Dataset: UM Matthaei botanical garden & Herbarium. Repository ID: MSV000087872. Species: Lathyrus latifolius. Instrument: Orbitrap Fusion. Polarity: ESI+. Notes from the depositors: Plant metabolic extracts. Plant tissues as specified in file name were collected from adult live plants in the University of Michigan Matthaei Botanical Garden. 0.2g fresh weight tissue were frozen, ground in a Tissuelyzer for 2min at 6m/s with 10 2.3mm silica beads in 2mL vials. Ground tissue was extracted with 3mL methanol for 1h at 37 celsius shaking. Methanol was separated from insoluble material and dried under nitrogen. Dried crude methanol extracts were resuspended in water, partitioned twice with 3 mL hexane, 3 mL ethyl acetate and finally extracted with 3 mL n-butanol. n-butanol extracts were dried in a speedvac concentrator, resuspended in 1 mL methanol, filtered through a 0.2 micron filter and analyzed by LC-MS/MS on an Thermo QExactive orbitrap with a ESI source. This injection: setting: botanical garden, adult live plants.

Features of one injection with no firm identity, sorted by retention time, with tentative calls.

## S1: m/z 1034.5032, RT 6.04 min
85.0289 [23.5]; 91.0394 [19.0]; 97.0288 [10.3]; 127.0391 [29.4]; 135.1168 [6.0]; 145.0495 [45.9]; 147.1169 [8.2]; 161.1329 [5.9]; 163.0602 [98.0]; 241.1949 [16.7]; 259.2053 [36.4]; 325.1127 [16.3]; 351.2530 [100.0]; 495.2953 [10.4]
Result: By mass alone: 161.1329 C12H17+, 147.1169 C11H15+, 135.1168 C10H15+, 97.0288 C5H5O2+, 91.0394 C3H7O3+, 85.0289 C4H5O2+. No formula scored well. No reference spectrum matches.

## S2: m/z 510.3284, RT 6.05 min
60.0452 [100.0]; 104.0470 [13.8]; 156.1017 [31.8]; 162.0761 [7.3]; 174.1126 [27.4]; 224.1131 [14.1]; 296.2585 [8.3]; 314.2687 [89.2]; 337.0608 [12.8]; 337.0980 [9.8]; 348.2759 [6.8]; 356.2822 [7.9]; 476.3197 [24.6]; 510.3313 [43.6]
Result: By mass alone: 60.0452 C2H6NO+. Candidate ion formulas, none certain: C24H48NO10+ (score 0.19, explains 76%). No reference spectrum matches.

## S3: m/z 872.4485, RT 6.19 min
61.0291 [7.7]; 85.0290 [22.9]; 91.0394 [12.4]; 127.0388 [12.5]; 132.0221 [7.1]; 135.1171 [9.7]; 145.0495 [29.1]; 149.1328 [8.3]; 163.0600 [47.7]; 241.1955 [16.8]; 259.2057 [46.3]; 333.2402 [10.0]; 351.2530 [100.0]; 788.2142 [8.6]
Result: By mass alone: 149.1328 C11H17+, 135.1171 C10H15+, 91.0394 C3H7O3+, 85.0290 C4H5O2+, 61.0291 C2H5O2+. No formula scored well. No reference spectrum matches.

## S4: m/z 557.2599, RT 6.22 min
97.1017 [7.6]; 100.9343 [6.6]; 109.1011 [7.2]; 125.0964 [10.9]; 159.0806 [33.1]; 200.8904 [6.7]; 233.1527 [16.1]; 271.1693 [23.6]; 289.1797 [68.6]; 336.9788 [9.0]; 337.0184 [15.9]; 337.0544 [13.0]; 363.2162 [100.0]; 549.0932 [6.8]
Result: Ion C27H41O12+, likely [M+H]+ of C27H40O12; structure open.
Peak assignments: 97.1017 = C7H13+; 109.1011 = C8H13+; 125.0964 = C8H13O+; 159.0806 = C11H11O+; 271.1693 = C18H23O2+; 289.1797 = C18H25O3+; 363.2162 = C21H31O5+ (loss of C6H10O7)

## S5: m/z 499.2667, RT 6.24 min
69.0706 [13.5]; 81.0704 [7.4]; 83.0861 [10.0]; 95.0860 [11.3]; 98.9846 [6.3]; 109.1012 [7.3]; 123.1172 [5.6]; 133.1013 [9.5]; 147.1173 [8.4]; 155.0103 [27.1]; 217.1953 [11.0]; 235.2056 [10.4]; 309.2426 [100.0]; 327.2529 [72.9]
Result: A weak lead: LPG 16:1;O, C22H43O10P, [M+H]+.
Peak assignments: 69.0706 = C5H9+; 81.0704 = C6H9+; 83.0861 = C6H11+; 95.0860 = C7H11+; 98.9846 = H4O4P+; 109.1012 = C8H13+; 123.1172 = C9H15+; 133.1013 = C10H13+; 147.1173 = C11H15+; 155.0103 = C3H8O5P+; 217.1953 = C16H25+; 235.2056 = C16H27O+; 309.2426 = C19H33O3+ (loss of C3H11O7P); 327.2529 = C19H35O4+ (loss of C3H9O6P)

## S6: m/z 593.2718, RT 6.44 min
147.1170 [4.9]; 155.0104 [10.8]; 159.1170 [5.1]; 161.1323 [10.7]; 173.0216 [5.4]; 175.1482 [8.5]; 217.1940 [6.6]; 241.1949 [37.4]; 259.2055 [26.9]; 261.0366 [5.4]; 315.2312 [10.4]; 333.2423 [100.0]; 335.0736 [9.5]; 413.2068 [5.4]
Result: Probably LPI 18:4, C27H45O12P, as [M+H]+.
Peak assignments: 147.1170 = C11H15+; 155.0104 = C3H8O5P+; 159.1170 = C12H15+; 161.1323 = C12H17+; 173.0216 = C3H10O6P+; 175.1482 = C13H19+; 241.1949 = C18H25+; 259.2055 = C18H27O+; 261.0366 = C6H14O9P+; 315.2312 = C21H31O2+; 333.2423 = C21H33O3+; 335.0736 = C9H20O11P+

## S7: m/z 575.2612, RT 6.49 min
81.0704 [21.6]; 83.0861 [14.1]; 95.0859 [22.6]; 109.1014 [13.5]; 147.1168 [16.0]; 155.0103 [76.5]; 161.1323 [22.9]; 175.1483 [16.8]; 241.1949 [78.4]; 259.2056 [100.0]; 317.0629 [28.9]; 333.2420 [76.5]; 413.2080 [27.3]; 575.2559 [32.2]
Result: Probably LPI 18:4, C27H45O12P, as [M+H-H2O]+.
Peak assignments: 81.0704 = C6H9+; 83.0861 = C6H11+; 95.0859 = C7H11+; 109.1014 = C8H13+; 147.1168 = C11H15+; 155.0103 = C3H8O5P+; 161.1323 = C12H17+; 175.1483 = C13H19+; 241.1949 = C18H25+; 259.2056 = C18H27O+; 317.0629 = C9H18O10P+; 333.2420 = C21H33O3+; 413.2080 = C21H34O6P+ (loss of C6H10O5)

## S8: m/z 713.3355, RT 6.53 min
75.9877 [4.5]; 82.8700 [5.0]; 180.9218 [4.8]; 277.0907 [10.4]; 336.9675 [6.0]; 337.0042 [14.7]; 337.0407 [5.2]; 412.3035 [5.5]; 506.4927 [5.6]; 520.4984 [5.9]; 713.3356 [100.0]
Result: Tentative composition C35H53O15+. Another ion of the same compound would help confirm this.

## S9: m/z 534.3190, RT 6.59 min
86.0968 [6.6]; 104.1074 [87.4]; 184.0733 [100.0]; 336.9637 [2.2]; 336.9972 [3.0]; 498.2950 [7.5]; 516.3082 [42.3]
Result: Probably PC 18:2, C26H48NO8P, as [M+H]+.
Peak assignments: 86.0968 = C5H12N+; 104.1074 = C5H14NO+; 184.0733 = C5H15NO4P+; 516.3082 = C26H47NO7P+ (loss of H2O)

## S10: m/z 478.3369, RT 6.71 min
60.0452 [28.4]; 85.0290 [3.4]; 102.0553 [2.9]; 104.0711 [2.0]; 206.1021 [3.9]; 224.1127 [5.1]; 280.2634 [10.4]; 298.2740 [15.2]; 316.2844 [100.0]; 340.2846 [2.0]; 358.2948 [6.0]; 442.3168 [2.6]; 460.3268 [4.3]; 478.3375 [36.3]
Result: A weak lead: HexCer 18:0;O2, C24H47NO8, [M+H]+.
Peak assignments: 60.0452 = C2H6NO+; 224.1127 = C8H18NO6+; 280.2634 = C18H34NO+ (loss of C6H14O7); 298.2740 = C18H36NO2+ (loss of C6H12O6); 316.2844 = C18H38NO3+ (loss of C6H10O5); 358.2948 = C20H40NO4+ (loss of C4H8O4); 460.3268 = C24H46NO7+ (loss of H2O); 478.3375 = C24H48NO8+ precursor

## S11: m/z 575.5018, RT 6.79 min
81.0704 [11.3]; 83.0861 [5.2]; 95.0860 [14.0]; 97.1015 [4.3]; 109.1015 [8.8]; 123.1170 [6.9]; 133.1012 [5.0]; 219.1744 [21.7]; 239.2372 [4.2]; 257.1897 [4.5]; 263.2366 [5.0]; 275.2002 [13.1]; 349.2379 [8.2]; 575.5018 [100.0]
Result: Composition C37H67O4+; not identified further. This scan alone may not settle the call.
Peak assignments: 81.0704 = C6H9+; 83.0861 = C6H11+; 95.0860 = C7H11+; 97.1015 = C7H13+; 109.1015 = C8H13+; 123.1170 = C9H15+; 133.1012 = C10H13+; 219.1744 = C15H23O+; 239.2372 = C16H31O+; 257.1897 = C18H25O+; 263.2366 = C18H31O+; 275.2002 = C18H27O2+; 349.2379 = C21H33O4+; 575.5018 = C37H67O4+ precursor

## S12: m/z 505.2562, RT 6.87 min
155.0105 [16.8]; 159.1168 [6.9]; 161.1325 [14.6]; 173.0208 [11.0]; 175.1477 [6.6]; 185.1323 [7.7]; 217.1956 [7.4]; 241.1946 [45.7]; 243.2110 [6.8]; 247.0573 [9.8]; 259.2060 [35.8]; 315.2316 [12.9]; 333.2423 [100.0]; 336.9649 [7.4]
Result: Probably LPG 18:4, C24H41O9P, as [M+H]+.
Peak assignments: 155.0105 = C3H8O5P+; 159.1168 = C12H15+; 161.1325 = C12H17+; 173.0208 = C3H10O6P+; 175.1477 = C13H19+; 185.1323 = C14H17+; 217.1956 = C16H25+; 241.1946 = C18H25+; 243.2110 = C18H27+; 247.0573 = C6H16O8P+; 259.2060 = C18H27O+; 315.2316 = C21H31O2+ (loss of C3H11O7P); 333.2423 = C21H33O3+ (loss of C3H9O6P)

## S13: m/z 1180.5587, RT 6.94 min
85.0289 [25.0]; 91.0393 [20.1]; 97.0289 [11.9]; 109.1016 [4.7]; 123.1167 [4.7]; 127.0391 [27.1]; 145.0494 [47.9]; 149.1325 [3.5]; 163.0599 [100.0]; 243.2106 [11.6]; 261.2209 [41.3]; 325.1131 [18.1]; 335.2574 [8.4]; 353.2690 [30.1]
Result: By mass alone: 97.0289 C5H5O2+, 91.0393 C3H7O3+, 85.0289 C4H5O2+. No formula scored well. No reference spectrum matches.

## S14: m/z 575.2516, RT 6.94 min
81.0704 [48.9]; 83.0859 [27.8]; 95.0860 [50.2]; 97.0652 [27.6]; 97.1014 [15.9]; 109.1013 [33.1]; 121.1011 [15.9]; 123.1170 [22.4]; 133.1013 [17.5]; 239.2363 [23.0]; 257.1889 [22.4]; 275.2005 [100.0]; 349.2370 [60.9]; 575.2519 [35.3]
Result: Candidate ion formulas, none certain: C30H39O11+ (score 0.63, explains 95%). Assuming C30H39O11+: assigned ions: 349.2370 C21H33O4+, 275.2005 C18H27O2+, 239.2363 C16H31O+, 133.1013 C10H13+, 123.1170 C9H15+, 121.1011 C9H13+, 109.1013 C8H13+, 97.1014 C7H13+, 97.0652 C6H9O+, 95.0860 C7H11+, 83.0859 C6H11+, 81.0704 C6H9+. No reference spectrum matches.

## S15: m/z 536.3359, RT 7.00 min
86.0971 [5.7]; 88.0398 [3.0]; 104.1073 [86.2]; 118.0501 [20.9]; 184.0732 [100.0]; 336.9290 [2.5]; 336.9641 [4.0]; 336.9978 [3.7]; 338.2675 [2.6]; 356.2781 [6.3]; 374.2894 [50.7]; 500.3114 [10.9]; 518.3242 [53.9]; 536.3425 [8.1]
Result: Ion C26H51NO8P+, likely [M+H]+ of C26H50NO8P; structure open.
Peak assignments: 86.0971 = C5H12N+; 104.1073 = C5H14NO+; 118.0501 = C4H8NO3+; 184.0732 = C5H15NO4P+; 374.2894 = C20H40NO5+ (loss of C6H11O3P); 518.3242 = C26H49NO7P+ (loss of H2O)
